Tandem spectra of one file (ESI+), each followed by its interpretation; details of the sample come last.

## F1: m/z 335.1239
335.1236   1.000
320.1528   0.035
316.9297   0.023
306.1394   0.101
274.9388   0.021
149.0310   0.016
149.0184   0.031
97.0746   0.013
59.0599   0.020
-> Ion formula C19H20NaO4+; adduct and structure open. This ion alone may not settle the call. RT = 4.5 min

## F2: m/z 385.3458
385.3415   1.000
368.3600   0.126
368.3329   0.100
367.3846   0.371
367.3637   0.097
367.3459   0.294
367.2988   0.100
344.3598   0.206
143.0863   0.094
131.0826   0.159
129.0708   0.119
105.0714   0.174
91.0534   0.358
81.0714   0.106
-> Ion formula probably C27H45O+. RT = 4.5 min

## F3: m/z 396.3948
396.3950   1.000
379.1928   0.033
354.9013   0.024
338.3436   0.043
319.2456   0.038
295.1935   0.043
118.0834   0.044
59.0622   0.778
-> Ion formula probably C24H50N3O+. This ion alone may not settle the call. RT = 4.5 min

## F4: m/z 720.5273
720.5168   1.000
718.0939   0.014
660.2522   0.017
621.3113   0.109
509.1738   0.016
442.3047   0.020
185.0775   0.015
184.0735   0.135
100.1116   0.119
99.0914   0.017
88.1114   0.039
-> By mass alone: 100.1116 C6H14N+, 99.0914 C5H11N2+, 88.1114 C5H14N+. No formula scored well. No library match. RT = 4.7 min

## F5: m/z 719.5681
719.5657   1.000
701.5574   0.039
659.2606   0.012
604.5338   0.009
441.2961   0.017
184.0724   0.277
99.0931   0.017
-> Ion C39H80N2O7P+, likely [M+H]+ of C39H79N2O7P; structure open. (p = 0.95). RT = 4.7 min.
Peaks:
  719.5657 C39H80N2O7P+ precursor
  701.5574 C39H78N2O6P+ (H2O lost)
  441.2961 C21H46O7P+
  184.0724 C5H15NO4P+

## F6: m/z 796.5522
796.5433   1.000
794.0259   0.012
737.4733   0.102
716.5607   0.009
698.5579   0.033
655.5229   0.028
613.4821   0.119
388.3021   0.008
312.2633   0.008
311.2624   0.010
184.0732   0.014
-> Likely the lipid PC 34:2;O (C42H80NO9P, [M+Na]+). (p = 0.79). RT = 4.9 min.
Peaks:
  796.5433 C42H80NNaO9P+ precursor
  737.4733 C39H71NaO9P+ (C3H9N lost)
  655.5229 C40H72NaO5+ (C2H8NO4P lost)
  388.3021 C28H38N+

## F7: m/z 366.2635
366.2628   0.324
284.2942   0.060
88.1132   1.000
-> Ion formula probably C21H36NO4+. This scan alone may not settle the call. RT = 5.0 min

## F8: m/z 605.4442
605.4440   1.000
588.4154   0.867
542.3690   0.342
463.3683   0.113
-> Precursor loses NH3 to 588.4154. Ranked ion formulas (unconfirmed): C33H63N2NaO4P+ (score 0.64, explains 77%); C42H57N2O+ (score 0.36, explains 75%). The first would be C33H63N2O4P as [M+Na]+. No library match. RT = 5.0 min

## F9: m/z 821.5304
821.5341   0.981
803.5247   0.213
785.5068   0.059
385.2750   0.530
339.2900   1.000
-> Ion formula probably C46H78O10P+. RT = 5.3 min.
Peaks:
  821.5341 C46H78O10P+ precursor
  803.5247 C46H76O9P+ (H2O lost)
  785.5068 C46H74O8P+ (2 H2O lost)
  385.2750 C25H37O3+
  339.2900 C21H39O3+

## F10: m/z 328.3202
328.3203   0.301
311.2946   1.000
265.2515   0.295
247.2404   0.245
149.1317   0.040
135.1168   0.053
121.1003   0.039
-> Likely the lipid FA 18:1 ethyl ester (C20H38O2, [M+NH4]+). (p = 0.72). RT = 5.3 min.
Peaks:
  328.3203 C20H42NO2+ precursor
  311.2946 C20H39O2+ (NH3 lost)
  265.2515 C18H33O+ (C2H9NO lost)
  247.2404 C18H31+ (C2H11NO2 lost)
  135.1168 C10H15+ (C10H27NO2 lost)

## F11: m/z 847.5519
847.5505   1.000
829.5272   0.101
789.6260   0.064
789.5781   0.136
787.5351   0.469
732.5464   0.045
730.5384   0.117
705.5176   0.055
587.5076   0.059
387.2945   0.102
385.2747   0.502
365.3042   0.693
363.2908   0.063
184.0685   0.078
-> Ion formula probably C48H80O10P+. This ion alone may not settle the call. (p = 0.55). RT = 5.4 min.
Peaks:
  847.5505 C48H80O10P+ precursor
  705.5176 C42H74O6P+ (C6H6O4 lost)
  385.2747 C25H37O3+
  365.3042 C23H41O3+
  363.2908 C23H39O3+

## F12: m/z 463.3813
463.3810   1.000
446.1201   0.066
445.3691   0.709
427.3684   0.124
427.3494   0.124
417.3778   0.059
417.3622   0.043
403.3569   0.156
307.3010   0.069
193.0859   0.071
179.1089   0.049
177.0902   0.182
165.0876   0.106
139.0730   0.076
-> Precursor loses H2O to 445.3691. Ranked ion formulas (unconfirmed): C29H51O4+ (score 0.70, explains 42%). The first would be C29H50O4 as [M+H]+. If C29H51O4+: peaks explained: 445.3691 C29H49O3+, 403.3569 C27H47O2+, 307.3010 C21H39O+, 193.0859 C11H13O3+, 177.0902 C11H13O2+. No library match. RT = 5.5 min

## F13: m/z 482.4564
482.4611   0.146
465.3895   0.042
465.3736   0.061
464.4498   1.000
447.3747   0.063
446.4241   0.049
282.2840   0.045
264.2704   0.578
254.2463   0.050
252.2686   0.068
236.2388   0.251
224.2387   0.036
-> Ion formula C30H60NO3+; adduct and structure open. This scan alone may not settle the call. RT = 5.5 min

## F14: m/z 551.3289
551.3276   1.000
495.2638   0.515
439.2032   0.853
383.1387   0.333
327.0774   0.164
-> [M+H]+ of C34H47O4P; best candidate, uncertain: bis(2,4-ditert-butylphenyl) phenyl phosphate, CC(C)(C)c1ccc(OP(=O)(Oc2ccccc2)Oc2ccc(C(C)(C)C)cc2C(C)(C)C)c(C(C)(C)C)c1. Class: Organic phosphoric acids and derivatives. (p = 0.55). RT = 5.6 min.
Candidates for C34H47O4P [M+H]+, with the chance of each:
  bis(2,4-ditert-butylphenyl) phenyl phosphate, CC(C)(C)c1ccc(OP(=O)(Oc2ccccc2)Oc2ccc(C(C)(C)C)cc2C(C)(C)C)c(C(C)(C)C)c1 0.55
  not listed 0.45
Peaks:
  551.3276 C34H48O4P+ precursor
  495.2638 C30H40O4P+ (C4H8 lost)
  439.2032 C26H32O4P+ (C8H16 lost)
  383.1387 C22H24O4P+ (C12H24 lost)
  327.0774 C18H16O4P+

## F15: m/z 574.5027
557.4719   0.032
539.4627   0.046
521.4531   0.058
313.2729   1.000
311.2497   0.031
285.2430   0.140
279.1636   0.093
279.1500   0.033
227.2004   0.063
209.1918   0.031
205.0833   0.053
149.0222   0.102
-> Ranked ion formulas (unconfirmed): C33H68NO6+ (score 0.70, explains 60%). The first would be C33H64O6 as [M+NH4]+. If C33H68NO6+: main product ions: 539.4627 C33H63O5+, 521.4531 C33H61O4+, 313.2729 C19H37O3+, 285.2430 C17H33O3+, 227.2004 C14H27O2+. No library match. RT = 5.7 min

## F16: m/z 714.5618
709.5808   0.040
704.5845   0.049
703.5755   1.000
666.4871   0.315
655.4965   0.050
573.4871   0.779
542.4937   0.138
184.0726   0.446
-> Ion formula probably C38H79N2NaO6P+. What was isolated is the M+1 isotope of that ion. RT = 5.8 min

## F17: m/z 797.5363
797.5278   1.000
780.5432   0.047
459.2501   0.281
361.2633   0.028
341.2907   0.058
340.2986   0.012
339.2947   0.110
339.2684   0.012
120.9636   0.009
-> Ion formula probably C42H79NaO10P+. RT = 5.8 min.
Peaks:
  797.5278 C42H79NaO10P+ precursor
  339.2684 C24H35O+

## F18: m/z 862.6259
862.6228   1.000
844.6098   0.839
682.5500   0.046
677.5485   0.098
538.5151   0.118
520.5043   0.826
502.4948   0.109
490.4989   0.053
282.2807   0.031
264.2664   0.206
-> Tentatively the lipid Hex2Cer 34:1;O2 (C46H87NO13, [M+H]+). RT = 5.9 min

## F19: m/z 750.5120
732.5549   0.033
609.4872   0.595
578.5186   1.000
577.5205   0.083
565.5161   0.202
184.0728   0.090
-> Ion formula C42H73NO8P+; adduct and structure open. RT = 5.9 min

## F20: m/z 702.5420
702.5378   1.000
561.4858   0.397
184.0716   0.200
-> Ion formula probably C39H77NO7P+. Class: Glycerophospholipids. (p = 0.82). RT = 6.0 min.
Peaks:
  702.5378 C39H77NO7P+ precursor
  561.4858 C36H65O4+ (C3H12NO3P lost)
  184.0716 C9H12O4+•

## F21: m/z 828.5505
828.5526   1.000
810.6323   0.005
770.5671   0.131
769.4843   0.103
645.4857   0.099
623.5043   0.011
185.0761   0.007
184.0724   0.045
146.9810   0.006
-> Ion formula C46H80NNaO8P+; adduct and structure open. RT = 6.0 min

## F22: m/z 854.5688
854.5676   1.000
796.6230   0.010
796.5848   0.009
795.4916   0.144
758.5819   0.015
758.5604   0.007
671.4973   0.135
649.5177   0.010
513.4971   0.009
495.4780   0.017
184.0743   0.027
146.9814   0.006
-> Ion C48H82NNaO8P+, likely [M+Na]+ of C48H82NO8P; structure open. Class: Glycerophospholipids. (p = 0.89). RT = 6.2 min.
Peaks:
  854.5676 C48H82NNaO8P+ precursor
  795.4916 C45H73NaO8P+ (C3H9N lost)
  513.4971 C34H66NaO+
  495.4780 C32H63O3+

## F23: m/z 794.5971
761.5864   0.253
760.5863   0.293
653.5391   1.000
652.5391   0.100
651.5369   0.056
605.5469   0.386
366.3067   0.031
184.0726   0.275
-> Ion formula probably C46H83NO7P+. What was isolated is the M+2 isotope of that ion. (p = 0.52). RT = 6.6 min

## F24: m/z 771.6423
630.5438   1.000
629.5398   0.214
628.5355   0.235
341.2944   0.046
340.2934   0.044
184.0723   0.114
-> Tentatively the lipid SM 39:2;O2 (C44H87N2O6P, [M+H]+). (p = 0.65). RT = 6.9 min.
Peaks:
  184.0723 C5H15NO4P+

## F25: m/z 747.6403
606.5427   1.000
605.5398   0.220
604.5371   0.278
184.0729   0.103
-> Ranked ion formulas (unconfirmed): C42H88N2O6P+ (score 0.09, explains 96%). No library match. RT = 6.9 min

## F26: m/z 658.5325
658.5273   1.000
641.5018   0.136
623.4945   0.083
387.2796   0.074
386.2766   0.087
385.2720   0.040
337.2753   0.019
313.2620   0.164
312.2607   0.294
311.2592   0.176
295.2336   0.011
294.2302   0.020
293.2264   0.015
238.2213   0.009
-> Ion formula probably C41H70NO5+. Class: Glycerolipids. What was isolated is the M+2 isotope of that ion. (p = 0.86). RT = 7.0 min

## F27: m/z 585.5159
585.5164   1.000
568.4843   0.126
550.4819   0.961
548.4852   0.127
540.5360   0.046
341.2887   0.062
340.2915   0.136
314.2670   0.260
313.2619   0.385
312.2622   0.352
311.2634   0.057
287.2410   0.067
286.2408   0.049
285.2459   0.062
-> Ion formula probably C34H69N2O5+. This ion alone may not settle the call. (p = 0.56). RT = 7.0 min.
Peaks:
  585.5164 C34H69N2O5+ precursor
  550.4819 C34H64NO4+ (H2O + NH3 lost)
  314.2670 C18H36NO3+
  313.2619 C21H33N2+

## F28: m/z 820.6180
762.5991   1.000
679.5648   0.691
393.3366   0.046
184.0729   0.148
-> Ion formula probably C48H87NO7P+. RT = 7.1 min

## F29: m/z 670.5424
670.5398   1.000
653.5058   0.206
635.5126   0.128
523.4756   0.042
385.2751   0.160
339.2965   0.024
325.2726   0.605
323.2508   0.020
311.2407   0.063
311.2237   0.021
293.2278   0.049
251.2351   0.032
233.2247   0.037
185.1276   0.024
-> Ion formula C42H72NO5+; adduct and structure open. Class: Glycerolipids. This scan alone may not settle the call. (p = 0.95). RT = 7.3 min.
Peaks:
  670.5398 C42H72NO5+ precursor
  385.2751 C25H37O3+
  325.2726 C20H37O3+
  293.2278 C22H29+
  251.2351 C17H31O+
  233.2247 C17H29+

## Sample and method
Organism: Homo sapiens
Sample: genotype: PPP1R3B knockdown (shRNA 2640); treatment: oleic acid 200 uM; method: positive mode QTOF lipidomics; material: cultured hepatoma cells; medium: delipidated serum DMEM; time: 24 h; strain: HuH-7 Lok
Dataset: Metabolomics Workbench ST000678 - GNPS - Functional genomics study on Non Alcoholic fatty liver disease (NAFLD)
